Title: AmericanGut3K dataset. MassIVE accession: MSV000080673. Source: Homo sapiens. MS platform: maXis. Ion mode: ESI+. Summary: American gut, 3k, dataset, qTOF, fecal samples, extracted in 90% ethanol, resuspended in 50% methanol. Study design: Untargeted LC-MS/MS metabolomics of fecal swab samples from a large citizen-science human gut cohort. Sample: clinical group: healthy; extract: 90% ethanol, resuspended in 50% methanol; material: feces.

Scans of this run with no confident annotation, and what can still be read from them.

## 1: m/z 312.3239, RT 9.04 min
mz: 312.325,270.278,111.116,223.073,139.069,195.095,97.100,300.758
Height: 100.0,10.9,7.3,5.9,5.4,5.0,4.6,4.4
assignment: C20H42NO+ (precursor),C17H36NO+ loss of C3H6,C8H15+,-,-,-,C7H13+,-
ID: Ion formula C20H42NO+; adduct and structure open. This scan alone may not settle the call. (p = 0.92).
Possible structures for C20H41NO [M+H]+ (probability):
  0.09 1-aminoicos-12-en-4-ol, CCCCCCCC=CCCCCCCCC(O)CCCN
  0.04 1-aminoicos-11-en-2-ol, CCCCCCCCC=CCCCCCCCCC(O)CN
  0.03 2-[[(Z)-octadec-9-enyl]amino]ethanol, CCCCCCCCC=CCCCCCCCCNCCO
  0.84 other

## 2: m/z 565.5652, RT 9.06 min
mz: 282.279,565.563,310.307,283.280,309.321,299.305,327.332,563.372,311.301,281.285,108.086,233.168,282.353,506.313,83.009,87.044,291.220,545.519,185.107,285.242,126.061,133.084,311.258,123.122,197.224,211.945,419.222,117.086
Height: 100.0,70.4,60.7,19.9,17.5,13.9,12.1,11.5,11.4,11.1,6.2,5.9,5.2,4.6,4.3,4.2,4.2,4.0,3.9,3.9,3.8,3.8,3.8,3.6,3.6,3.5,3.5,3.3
assignment: C18H36NO+,C36H73N2O2+ (precursor),C20H40NO+,-,C20H41N2+,C18H39N2O+,C20H43N2O+,-,C19H39N2O+,-,-,-,-,-,-,C4H7O2+,-,-,-,-,-,-,-,-,-,-,-,-
ID: Ion formula probably C36H73N2O2+. (p = 0.56).
Possible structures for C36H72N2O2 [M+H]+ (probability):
  0.32 N-[2-(hexadecanoylamino)ethyl]octadecanamide, CCCCCCCCCCCCCCCCCC(=O)NCCNC(=O)CCCCCCCCCCCCCCC
  0.05 N-[4-(hexadecanoylamino)butyl]hexadecanamide, CCCCCCCCCCCCCCCC(=O)NCCCCNC(=O)CCCCCCCCCCCCCCC
  0.63 other

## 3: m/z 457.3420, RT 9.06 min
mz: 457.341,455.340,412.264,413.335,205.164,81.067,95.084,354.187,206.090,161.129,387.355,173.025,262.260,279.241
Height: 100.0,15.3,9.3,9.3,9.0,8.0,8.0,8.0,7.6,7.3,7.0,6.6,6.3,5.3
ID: Ion formula probably C28H45N2O3+. This scan alone may not settle the call.

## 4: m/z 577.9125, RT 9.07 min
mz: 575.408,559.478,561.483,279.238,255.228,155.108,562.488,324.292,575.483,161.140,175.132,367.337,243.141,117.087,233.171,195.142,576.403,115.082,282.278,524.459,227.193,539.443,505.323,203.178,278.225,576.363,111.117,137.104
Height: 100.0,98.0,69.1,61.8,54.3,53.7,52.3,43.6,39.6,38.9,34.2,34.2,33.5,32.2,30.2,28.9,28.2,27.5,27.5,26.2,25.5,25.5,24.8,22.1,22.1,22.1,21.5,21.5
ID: By mass alone: 161.140 C6H17N4O+, 111.117 C8H15+.

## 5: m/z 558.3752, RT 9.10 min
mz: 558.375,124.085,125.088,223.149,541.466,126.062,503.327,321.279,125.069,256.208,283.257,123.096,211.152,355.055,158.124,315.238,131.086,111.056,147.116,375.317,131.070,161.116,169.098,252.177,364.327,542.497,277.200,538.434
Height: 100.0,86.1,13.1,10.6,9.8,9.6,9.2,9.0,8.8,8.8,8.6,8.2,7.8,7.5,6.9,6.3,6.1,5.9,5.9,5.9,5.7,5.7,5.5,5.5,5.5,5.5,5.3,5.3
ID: By mass alone: 147.116 C11H15+.

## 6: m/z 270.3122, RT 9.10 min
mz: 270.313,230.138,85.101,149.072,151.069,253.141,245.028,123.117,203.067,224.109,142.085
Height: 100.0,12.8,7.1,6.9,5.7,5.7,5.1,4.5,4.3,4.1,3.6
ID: Ion formula C18H40N+; adduct and structure open. This scan alone may not settle the call.

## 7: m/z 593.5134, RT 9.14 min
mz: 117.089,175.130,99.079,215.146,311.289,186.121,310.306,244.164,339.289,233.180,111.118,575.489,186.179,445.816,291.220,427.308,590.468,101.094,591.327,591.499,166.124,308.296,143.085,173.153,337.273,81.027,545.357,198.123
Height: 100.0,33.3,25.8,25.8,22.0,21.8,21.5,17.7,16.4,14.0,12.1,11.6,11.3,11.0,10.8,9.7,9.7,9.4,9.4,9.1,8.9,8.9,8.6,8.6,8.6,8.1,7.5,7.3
assignment: C6H13O2+,-,C6H11O+,-,C20H39O2+,-,-,-,C21H39O3+,-,-,-,-,-,-,-,-,C6H13O+,-,-,-,-,C11H11+,C10H21O2+,C21H37O3+,-,-,-
ID: Ion formula probably C37H69O5+. (p = 0.55)

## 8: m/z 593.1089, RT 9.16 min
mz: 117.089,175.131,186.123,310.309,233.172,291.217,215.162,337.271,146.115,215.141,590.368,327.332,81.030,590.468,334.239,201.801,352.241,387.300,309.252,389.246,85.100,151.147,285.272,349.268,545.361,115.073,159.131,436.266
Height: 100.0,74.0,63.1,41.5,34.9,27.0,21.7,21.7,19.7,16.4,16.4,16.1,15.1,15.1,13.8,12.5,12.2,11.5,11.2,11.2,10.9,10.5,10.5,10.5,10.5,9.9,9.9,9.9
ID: By mass alone: 151.147 C11H19+, 85.100 C6H13+.

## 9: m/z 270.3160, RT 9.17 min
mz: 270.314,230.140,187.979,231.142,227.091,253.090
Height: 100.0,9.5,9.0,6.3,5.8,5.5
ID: Ion formula probably C18H40N+.

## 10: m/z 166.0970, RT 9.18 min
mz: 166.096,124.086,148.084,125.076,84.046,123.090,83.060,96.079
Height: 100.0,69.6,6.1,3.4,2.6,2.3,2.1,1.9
assignment: C8H12N3O+ (precursor),C6H10N3+ loss of C2H2O,-,-,-,-,-,-
ID: Likely formula C8H11N3O ([M+H]+, ion C8H12N3O+). (p = 0.90).
Possible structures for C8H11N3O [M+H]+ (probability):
  0.08 CC(=O)Nc1ccc(C)c(N)n1 (in silico)
  0.04 CC(=O)Nc1cc(C)cc(N)n1 (in silico)
  0.03 CC(=O)Nc1nc(N)ccc1C (in silico)
  0.85 other

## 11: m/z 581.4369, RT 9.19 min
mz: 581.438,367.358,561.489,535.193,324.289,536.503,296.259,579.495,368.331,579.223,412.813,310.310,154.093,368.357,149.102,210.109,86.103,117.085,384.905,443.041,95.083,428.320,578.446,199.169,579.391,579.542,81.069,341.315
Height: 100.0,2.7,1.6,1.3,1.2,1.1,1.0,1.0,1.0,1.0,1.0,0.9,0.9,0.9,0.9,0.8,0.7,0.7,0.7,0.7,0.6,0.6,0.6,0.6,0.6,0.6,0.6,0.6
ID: Ion formula probably C32H62NaO7+. This scan alone may not settle the call.

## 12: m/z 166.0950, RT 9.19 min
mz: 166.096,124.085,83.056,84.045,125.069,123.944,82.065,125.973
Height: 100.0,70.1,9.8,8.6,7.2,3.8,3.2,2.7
assignment: C8H12N3O+ (precursor),C6H10N3+ loss of C2H2O,-,C4H6NO+ loss of C4H6N2,C6H9N2O+ loss of C2H3N,-,C5H8N+ loss of C3H4N2O,-
ID: Likely formula C8H11N3O ([M+H]+, ion C8H12N3O+). (p = 0.89).
Possible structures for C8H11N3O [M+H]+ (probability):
  0.08 CC(=O)Nc1ccc(C)c(N)n1 (in silico)
  0.04 CC(=O)Nc1cc(C)cc(N)n1 (in silico)
  0.03 CC(=O)Nc1nc(N)ccc1C (in silico)
  0.85 other

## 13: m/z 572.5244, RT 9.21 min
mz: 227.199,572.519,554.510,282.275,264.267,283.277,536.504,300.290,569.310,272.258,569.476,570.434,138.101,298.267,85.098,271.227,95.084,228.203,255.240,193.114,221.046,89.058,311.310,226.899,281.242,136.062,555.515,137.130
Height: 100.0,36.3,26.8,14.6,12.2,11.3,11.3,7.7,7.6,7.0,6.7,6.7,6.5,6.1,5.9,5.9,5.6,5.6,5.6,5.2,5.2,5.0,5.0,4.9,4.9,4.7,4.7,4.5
assignment: C14H27O2+,C34H70NO5+ (precursor),C34H68NO4+ loss of H2O,C18H36NO+,C18H34N+,-,C34H66NO3+ loss of 2 H2O,C18H38NO2+,-,C16H34NO2+,-,-,-,-,-,-,C7H11+,-,-,-,-,-,-,-,C18H33O2+,-,-,C10H17+
ID: Ion formula probably C34H70NO5+. (p = 0.85)

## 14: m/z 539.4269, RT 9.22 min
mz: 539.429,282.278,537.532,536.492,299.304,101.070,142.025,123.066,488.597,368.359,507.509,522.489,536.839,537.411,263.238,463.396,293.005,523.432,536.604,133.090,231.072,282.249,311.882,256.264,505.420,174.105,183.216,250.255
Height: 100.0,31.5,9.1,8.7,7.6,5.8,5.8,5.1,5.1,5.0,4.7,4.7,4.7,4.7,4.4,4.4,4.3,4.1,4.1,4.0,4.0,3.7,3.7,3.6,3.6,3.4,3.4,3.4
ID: Ion formula probably C32H59O6+. The call may need more than this one scan.

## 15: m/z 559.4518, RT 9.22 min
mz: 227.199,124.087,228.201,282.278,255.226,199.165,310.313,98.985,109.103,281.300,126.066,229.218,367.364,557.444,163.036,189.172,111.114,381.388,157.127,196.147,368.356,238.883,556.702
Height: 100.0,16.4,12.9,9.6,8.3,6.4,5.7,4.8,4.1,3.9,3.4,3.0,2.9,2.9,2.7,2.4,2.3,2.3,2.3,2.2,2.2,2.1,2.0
assignment: C14H27O2+,-,-,-,-,-,-,-,-,-,-,-,-,-,-,-,-,-,-,-,-,-,-
ID: Ion formula C32H63O7+; adduct and structure open. This scan alone may not settle the call. (p = 0.92).
Possible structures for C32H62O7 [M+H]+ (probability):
  0.17 CCCCCCCCCCCC(=O)OCCOCCOCCOCCOC(=O)CCCCCCCCCCC
  0.83 other

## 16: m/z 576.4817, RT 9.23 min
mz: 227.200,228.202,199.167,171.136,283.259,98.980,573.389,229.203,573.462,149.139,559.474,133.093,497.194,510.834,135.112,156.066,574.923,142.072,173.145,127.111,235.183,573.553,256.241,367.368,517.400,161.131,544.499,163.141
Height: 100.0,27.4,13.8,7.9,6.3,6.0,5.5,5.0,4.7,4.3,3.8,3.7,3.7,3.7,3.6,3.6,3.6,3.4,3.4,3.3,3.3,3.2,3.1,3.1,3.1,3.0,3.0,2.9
assignment: C14H27O2+,-,C12H23O2+,C10H19O2+,C18H35O2+,-,-,-,-,-,-,-,-,-,-,-,-,-,-,-,-,-,-,-,-,-,-,-
ID: Ion formula probably C32H66NO7+. This scan alone may not settle the call. (p = 0.79)

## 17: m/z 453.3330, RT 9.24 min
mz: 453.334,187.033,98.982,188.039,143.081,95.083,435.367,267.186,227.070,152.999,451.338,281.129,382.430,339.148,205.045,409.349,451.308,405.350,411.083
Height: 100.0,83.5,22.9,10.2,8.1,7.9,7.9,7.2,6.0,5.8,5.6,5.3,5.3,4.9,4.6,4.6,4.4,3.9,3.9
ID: Ion formula C30H45O3+; adduct and structure open. This scan alone may not settle the call. Much of the strong signal is not assigned to this ion.

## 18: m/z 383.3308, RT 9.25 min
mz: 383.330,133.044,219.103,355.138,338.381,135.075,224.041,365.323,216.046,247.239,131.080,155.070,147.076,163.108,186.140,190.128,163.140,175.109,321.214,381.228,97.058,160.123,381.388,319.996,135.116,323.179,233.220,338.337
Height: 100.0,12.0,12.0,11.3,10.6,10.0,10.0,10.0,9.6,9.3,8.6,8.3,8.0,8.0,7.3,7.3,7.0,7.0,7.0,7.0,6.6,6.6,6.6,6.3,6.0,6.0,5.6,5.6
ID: Ion formula probably C27H43O+. This scan alone may not settle the call.

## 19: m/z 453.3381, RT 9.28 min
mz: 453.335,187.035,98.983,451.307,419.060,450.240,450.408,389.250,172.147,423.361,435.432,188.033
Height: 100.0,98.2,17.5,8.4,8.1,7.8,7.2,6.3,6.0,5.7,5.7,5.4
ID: Ion formula C30H45O3+; adduct and structure open. This scan alone may not settle the call.
